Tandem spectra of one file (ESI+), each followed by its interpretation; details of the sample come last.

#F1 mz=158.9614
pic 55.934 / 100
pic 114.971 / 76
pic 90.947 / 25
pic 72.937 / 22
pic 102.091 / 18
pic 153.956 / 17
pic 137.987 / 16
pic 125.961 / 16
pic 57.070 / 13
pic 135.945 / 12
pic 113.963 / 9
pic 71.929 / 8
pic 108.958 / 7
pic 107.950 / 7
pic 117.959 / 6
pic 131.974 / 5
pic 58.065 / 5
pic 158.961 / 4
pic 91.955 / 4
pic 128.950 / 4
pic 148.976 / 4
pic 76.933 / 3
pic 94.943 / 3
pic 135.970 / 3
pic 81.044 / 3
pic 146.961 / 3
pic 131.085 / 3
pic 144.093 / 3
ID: Reads as inorganic or metal-containing ion. RT 8.2 min.

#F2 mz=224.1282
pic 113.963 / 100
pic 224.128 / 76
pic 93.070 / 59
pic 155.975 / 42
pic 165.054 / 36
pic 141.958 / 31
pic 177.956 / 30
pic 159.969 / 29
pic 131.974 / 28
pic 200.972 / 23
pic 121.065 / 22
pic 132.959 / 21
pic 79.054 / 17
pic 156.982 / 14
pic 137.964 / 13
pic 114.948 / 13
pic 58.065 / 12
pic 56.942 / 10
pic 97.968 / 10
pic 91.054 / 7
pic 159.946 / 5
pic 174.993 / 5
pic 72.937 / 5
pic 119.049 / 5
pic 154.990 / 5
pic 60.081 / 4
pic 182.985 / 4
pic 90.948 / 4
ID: Main product ions: 165.054 C9H9O3+, 93.070 C7H9+. Best ion formula, uncertain: C12H18NO3+. Much of the strong signal is not assigned to this ion. RT 8.2 min.

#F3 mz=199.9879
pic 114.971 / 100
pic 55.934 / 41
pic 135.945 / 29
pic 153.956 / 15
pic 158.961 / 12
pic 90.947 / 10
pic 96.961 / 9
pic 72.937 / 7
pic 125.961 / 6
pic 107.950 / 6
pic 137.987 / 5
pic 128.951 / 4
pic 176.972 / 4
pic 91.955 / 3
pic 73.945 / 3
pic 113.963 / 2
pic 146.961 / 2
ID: Reads as inorganic or metal-containing ion. RT 8.2 min.

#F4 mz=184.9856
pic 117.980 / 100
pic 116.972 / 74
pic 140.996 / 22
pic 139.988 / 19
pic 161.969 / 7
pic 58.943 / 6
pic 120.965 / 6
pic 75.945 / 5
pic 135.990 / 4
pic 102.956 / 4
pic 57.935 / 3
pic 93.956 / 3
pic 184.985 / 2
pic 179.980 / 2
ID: Reads as inorganic or metal-containing ion. RT 8.2 min.

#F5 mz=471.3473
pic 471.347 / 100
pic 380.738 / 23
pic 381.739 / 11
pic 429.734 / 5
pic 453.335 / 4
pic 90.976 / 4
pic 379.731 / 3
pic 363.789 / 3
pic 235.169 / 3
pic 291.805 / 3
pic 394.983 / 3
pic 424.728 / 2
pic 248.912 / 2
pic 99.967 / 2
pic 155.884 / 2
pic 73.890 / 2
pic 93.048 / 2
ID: The ion is C30H47O4+. This scan alone may not settle the call. RT 8.1 min.

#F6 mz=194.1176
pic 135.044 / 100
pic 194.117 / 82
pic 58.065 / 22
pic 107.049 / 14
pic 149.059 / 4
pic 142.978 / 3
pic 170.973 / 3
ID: Ion C11H16NO2+, likely [M]+ of C11H16NO2; structure open. RT 8.2 min.
Ranked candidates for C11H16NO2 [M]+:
0.57 (4-carboxyphenyl)methyl-trimethylazanium, C[N+](C)(C)Cc1ccc(C(=O)O)cc1
0.06 (3-carboxyphenyl)methyl-trimethylazanium, C[N+](C)(C)Cc1cccc(C(=O)O)c1
0.37 other

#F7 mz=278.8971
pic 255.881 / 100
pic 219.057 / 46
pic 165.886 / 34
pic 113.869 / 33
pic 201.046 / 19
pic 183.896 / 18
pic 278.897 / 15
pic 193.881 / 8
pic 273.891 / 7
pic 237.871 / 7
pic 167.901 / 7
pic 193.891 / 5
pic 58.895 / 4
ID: Reads as inorganic or metal-containing ion. RT 8.1 min.

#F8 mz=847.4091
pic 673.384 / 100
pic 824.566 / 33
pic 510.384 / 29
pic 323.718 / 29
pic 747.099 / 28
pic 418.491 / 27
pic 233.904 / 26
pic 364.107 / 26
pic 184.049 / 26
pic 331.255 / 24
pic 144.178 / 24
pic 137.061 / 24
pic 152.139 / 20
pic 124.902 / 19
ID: Best ion formula, uncertain: C42H64NaO16+. Much of the strong signal is not assigned to this ion. RT 8.2 min.

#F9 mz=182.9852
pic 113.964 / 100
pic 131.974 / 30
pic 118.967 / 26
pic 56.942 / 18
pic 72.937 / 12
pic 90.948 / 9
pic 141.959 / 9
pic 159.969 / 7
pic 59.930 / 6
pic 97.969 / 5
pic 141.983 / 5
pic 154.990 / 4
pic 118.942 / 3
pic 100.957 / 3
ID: Reads as inorganic or metal-containing ion. RT 8.2 min.

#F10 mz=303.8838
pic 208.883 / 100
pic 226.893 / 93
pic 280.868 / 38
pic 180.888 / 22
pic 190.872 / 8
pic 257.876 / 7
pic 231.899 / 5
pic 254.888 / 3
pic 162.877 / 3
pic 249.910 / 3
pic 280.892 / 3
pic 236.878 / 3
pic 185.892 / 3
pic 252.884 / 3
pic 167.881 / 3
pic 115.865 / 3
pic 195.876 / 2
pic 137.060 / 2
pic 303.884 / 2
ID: Reads as inorganic or metal-containing ion. RT 8.1 min.

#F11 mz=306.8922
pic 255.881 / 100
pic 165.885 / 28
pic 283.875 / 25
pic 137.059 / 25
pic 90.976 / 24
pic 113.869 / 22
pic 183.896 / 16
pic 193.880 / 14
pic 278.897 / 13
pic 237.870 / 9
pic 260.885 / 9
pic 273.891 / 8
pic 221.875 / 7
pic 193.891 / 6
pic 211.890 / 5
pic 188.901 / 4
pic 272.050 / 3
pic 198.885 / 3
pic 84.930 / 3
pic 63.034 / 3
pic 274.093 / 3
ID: Reads as inorganic or metal-containing ion. RT 8.2 min.

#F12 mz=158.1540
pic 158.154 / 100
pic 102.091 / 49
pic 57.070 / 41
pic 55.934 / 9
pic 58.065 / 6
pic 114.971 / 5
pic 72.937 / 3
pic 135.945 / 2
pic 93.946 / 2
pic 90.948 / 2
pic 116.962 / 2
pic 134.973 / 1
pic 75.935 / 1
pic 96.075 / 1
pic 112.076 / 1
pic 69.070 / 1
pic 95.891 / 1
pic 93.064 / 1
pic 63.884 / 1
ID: Ion C9H20NO+, likely [M+H]+ of C9H19NO; structure open. This scan alone may not settle the call. RT 8.1 min.

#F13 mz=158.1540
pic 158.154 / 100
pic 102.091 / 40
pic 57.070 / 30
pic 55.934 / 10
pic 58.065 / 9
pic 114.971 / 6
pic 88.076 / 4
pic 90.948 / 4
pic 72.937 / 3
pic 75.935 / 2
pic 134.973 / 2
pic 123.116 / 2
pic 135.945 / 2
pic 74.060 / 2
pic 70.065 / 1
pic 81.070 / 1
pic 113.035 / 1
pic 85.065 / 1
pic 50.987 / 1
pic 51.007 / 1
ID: Main product ions: 102.091 C5H12NO+, 88.076 C4H10NO+, 58.065 C3H8N+, 57.070 C4H9+. Ion C9H20NO+, likely [M+H]+ of C9H19NO; structure open. RT 8.2 min.

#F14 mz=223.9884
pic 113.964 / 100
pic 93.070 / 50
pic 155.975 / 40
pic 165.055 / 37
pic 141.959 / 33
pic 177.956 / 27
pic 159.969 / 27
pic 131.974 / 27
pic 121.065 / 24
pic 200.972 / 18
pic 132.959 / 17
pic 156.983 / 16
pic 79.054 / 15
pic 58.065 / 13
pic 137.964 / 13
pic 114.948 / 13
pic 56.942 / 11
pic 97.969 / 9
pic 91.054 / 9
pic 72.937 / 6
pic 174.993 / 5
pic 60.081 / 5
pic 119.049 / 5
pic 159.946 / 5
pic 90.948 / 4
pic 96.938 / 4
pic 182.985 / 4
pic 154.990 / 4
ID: Reads as inorganic or metal-containing ion. RT 8.2 min.

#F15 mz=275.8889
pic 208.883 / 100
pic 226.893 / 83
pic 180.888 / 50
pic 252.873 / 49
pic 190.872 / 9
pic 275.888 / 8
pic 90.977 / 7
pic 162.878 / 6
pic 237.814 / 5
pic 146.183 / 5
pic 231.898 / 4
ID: Reads as inorganic or metal-containing ion. RT 8.1 min.

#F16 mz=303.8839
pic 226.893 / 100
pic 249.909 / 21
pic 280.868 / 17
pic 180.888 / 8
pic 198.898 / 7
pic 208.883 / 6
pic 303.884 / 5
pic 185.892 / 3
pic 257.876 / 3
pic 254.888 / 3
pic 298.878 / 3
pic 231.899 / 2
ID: Reads as inorganic or metal-containing ion. RT 8.2 min.

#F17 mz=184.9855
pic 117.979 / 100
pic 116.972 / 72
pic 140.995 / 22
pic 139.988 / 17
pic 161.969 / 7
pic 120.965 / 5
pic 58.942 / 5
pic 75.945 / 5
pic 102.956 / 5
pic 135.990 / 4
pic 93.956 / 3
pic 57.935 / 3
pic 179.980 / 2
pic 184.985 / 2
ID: Reads as inorganic or metal-containing ion. RT 8.1 min.

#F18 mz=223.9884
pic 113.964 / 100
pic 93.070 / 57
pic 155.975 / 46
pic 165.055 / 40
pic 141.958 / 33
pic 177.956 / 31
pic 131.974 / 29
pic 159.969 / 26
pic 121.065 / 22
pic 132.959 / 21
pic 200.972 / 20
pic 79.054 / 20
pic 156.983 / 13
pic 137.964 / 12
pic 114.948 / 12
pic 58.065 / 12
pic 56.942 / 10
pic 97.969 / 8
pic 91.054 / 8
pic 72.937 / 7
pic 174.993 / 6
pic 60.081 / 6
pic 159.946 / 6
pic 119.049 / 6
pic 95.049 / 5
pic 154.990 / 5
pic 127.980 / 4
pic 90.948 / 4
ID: Reads as inorganic or metal-containing ion. RT 8.1 min.

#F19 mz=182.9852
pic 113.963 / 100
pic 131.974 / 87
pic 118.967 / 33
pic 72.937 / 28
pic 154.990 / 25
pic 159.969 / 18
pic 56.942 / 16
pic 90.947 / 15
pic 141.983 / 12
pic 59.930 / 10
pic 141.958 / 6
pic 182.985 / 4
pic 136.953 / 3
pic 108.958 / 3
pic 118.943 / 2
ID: Reads as inorganic or metal-containing ion. RT 8.1 min.

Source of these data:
Acquired on: Orbitrap Fusion Lumos
Method: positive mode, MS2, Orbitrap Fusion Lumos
Run type: pooled QC
Dataset: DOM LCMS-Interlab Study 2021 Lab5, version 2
